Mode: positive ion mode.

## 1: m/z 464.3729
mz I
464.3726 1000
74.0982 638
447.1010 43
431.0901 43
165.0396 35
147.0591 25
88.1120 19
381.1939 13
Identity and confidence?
Tentative composition C28H50NO4+. A better scan would help confirm this. tR 550 s.

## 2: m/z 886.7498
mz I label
886.7481 1000 C55H100NO7+ precursor
851.7123 360 C55H95O6+ (H2O + NH3 lost)
603.5353 198 C39H71O4+
563.4674 169 C35H63O5+
587.4607 108
601.5177 101 C39H69O4+
869.7221 88 C55H97O7+ (NH3 lost)
589.4846 78 C37H65O5+
575.5010 52 C37H67O4+
627.5359 42 C41H71O4+
617.5146 40 C39H69O5+
615.5020 38
599.4993 35 C39H67O4+
573.4883 29 C37H65O4+
569.4554 28 C37H61O4+
591.5009 21 C37H67O5+
339.2926 21
545.4603 16
231.1734 16 C16H23O+
561.4481 14
629.5501 11
571.4659 8
833.7004 8
883.8913 7
311.2556 7
547.4676 6
271.2440 6
565.4984 5
Identity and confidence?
Tentative composition C55H100NO7+. tR 549 s.

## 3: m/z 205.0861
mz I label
149.0227 1000 C8H5O3+ (C4H8 lost)
163.9650 123
121.0289 105 C7H5O2+ (C5H8O lost)
122.9412 56
119.9774 30
145.0575 22
170.0852 20
57.0726 20
65.0404 19
169.9648 17
186.9919 16
93.0332 15
188.0003 14
188.1156 14
78.9526 14
170.9654 13
187.9941 11
103.0067 10
Best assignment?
[M+H-H2O]+ of C12H14O4; probably Monobutyl phthalate, CCCCOC(=O)c1ccccc1C(=O)O or a near isomer. Likely class: Benzene and substituted derivatives. (p = 0.83). tR 547 s.
Chance of each structure for C12H14O4 [M+H-H2O]+: Monobutyl phthalate, CCCCOC(=O)c1ccccc1C(=O)O 0.40; none of these 0.60

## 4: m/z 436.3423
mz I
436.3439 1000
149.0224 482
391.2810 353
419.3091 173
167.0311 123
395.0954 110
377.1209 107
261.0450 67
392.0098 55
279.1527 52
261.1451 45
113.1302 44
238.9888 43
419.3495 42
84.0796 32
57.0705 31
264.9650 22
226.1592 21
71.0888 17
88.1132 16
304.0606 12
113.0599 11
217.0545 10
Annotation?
Tentative composition C26H46NO4+. This spectrum alone may not be enough to confirm it. tR 547 s.

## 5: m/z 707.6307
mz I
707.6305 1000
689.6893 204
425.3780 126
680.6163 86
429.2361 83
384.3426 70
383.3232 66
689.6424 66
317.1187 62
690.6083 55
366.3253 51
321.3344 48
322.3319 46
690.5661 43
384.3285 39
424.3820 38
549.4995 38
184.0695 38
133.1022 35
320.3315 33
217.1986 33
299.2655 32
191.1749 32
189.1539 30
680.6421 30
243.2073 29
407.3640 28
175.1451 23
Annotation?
Tentative composition C48H83O3+. A better scan would help confirm this. tR 555 s.

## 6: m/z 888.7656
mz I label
853.7289 1000 C55H97O6+ (H2O + NH3 lost)
888.7640 821 C55H102NO7+ precursor
603.5338 311 C39H71O4+
571.4728 169 C37H63O4+
589.4820 103 C37H65O5+
601.5177 96 C39H69O4+
835.7164 67 C55H95O5+ (2 H2O + NH3 lost)
575.5031 61 C37H67O4+
573.4850 60 C37H65O4+
871.7418 47 C55H99O7+ (NH3 lost)
547.4709 47 C35H63O4+
233.1901 38
339.2898 36
599.5020 30
591.4972 29
629.5469 26
617.5112 21
565.4763 19
215.1789 15
577.5162 15
870.7576 15
619.5223 13
605.5390 13
564.4708 13
588.4690 13
497.4381 11
627.5331 11
Which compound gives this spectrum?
Likely formula C55H98O7 ([M+NH4]+, ion C55H102NO7+). Likely class: Glycerolipids. (p = 0.94). tR 551 s.

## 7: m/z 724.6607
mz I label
724.6611 1000 C48H86NO3+ precursor
707.6339 411 C48H83O3+ (NH3 lost)
425.3780 348 C30H49O+
407.3680 326 C30H47+
689.6302 92
203.1788 69 C15H23+
217.1952 60 C16H25+
189.1629 59 C14H21+
215.1795 53 C16H23+
149.1323 51 C11H17+
135.1165 51 C10H15+
283.2401 49 C21H31+
163.1472 46 C12H19+
161.1322 45 C12H17+
285.2595 43
175.1472 42 C13H19+
257.2256 42 C19H29+
147.1159 41 C11H15+
177.1623 41
269.2263 40 C20H29+
271.2398 39
121.1016 38 C9H13+
123.1158 37 C9H15+
229.1958 35 C17H25+
133.1009 34 C10H13+
109.1007 31 C8H13+
201.1647 31 C15H21+
187.1482 29 C14H19+
What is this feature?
Likely formula C48H82O3 ([M+NH4]+, ion C48H86NO3+). (p = 0.82). tR 551 s.

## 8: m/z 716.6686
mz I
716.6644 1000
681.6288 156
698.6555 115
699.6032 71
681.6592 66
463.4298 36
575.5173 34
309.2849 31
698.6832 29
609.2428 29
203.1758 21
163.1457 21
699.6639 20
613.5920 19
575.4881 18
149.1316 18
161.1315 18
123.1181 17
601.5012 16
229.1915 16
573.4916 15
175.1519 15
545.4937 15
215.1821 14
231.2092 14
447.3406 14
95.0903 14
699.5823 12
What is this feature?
Neutral losses: H2O to 698.6555, H2O + NH3 to 681.6288. By mass alone: 161.1315 C12H17+, 149.1316 C11H17+. tR 570 s.

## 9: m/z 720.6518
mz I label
685.6148 1000 C45H81O4+ (H2O + NH3 lost)
720.6512 470 C45H86NO5+ precursor
703.6243 124 C45H83O5+ (NH3 lost)
423.3825 76 C27H51O3+
395.3510 59 C25H47O3+
419.3516 46 C27H47O3+
365.3072 37
341.3025 35
339.2900 29
421.3660 29
337.2726 25
345.3158 17
393.3361 10
367.3217 10
Best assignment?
Tentative composition C45H86NO5+. tR 545 s.

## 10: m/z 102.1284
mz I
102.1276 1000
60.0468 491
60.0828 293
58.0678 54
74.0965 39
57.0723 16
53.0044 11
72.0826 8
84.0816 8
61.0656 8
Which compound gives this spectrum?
Tentative composition C6H16N+. tR 552 s.

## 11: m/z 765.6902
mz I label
765.6797 1000 C50H89N2O3+ precursor
680.6150 742 C49H78N+ (CH11NO3 lost)
683.6188 160
88.1132 90
102.1273 89 C6H16N+
660.6544 83
703.6156 79 C47H79N2O2+ (C3H10O lost)
59.0620 50
522.4540 48
678.6682 46
664.4582 46
580.5349 45
681.6364 42
494.4294 42
664.6607 32
343.2595 29
549.4664 25
724.5719 23
664.5032 22
664.6332 22
660.6976 22
520.4412 19
664.4447 16
60.0868 15
521.4447 14
493.3865 14
Identity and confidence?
Tentative composition C50H89N2O3+. This ion alone may not settle the call. (p = 0.52). tR 556 s.

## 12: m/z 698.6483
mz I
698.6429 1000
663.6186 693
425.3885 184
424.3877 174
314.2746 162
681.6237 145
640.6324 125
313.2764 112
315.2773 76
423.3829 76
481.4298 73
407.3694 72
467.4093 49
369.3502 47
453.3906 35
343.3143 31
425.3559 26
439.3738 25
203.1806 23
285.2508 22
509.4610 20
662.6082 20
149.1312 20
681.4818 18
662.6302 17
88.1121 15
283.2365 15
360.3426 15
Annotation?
Tentative composition C46H84NO3+. A better scan would help confirm this. tR 553 s.

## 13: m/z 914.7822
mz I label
914.7776 1000 C57H104NO7+ precursor
591.4971 377 C37H67O5+
879.7426 255 C57H99O6+ (H2O + NH3 lost)
615.4963 228 C39H67O5+
897.7528 186 C57H101O7+ (NH3 lost)
603.5334 173 C39H71O4+
627.5337 119 C41H71O4+
573.4854 73 C37H65O4+
589.4774 53
617.5121 38 C39H69O5+
339.2882 35 C21H39O3+
629.5476 34 C41H73O4+
597.4878 31 C39H65O4+
601.5219 27 C39H69O4+
259.2039 19 C18H27O+
563.4655 19 C35H63O5+
575.5007 16 C37H67O4+
643.5273 15
289.2521 14
327.2535 12
655.5650 10
599.5032 10
271.2421 10
641.5153 9
277.2147 6
241.1961 6
631.5587 6
619.5314 6
Identity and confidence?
Tentative composition C57H104NO7+. tR 569 s.

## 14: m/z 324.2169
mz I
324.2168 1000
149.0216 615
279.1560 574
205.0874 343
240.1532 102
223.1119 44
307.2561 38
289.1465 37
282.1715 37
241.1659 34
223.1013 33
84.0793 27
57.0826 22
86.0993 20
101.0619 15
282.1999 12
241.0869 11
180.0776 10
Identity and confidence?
Tentative composition C18H30NO4+. This spectrum alone may not be enough to confirm it. tR 550 s.

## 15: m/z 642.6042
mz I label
607.5685 1000 C39H75O4+ (H2O + NH3 lost)
642.6094 232 C39H80NO5+ precursor
341.3040 167 C21H41O3+
369.3383 73 C23H45O3+
313.2746 69 C19H37O3+
625.5743 42 C39H77O5+ (NH3 lost)
Best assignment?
Tentative composition C39H80NO5+. tR 532 s.

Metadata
Sample origin: Homo sapiens
Treatment: oleic acid 200 uM
Genotype: empty vector control
Time: 24 h
Medium: delipidated serum DMEM
Method: positive mode QTOF lipidomics
Material: cultured hepatoma cells
Strain: HuH-7 Lok
Project: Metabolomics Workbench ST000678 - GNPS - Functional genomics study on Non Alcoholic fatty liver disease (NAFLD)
Tags: Metabolomics Workbench, ST000678, MS analysis
